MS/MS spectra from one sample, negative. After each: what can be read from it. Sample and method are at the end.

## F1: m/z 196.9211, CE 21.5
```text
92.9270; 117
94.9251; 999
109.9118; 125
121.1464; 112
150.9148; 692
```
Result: Likely inorganic or metal-containing ion. A better scan would help confirm this. Confidence 0.78. Retention 40.1 min.

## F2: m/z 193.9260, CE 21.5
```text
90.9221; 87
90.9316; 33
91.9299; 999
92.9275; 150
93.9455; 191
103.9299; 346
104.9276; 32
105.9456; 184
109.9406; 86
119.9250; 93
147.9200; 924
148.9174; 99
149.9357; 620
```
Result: Likely inorganic or metal-containing ion. Confidence 0.80. Retention 40.1 min.

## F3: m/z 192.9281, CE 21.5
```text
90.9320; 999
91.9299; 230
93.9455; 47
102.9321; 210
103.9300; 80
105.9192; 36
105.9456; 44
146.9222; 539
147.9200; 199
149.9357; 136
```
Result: Likely inorganic or metal-containing ion. Confidence 0.80. Retention 40.1 min.

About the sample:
Sample origin: Solanum lycopersicum
Mass spectrometer: Thermo Q Exactive Plus Orbitrap
Study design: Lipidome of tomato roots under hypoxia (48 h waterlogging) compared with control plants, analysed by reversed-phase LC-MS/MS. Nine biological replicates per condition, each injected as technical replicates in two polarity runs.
This injection: method: C30 reversed phase, negative mode; material: roots; treatment: hypoxia (48 h waterlogging); extract: isopropanol/chloroform/methanol lipid extraction; strain: Moneymaker
Dataset: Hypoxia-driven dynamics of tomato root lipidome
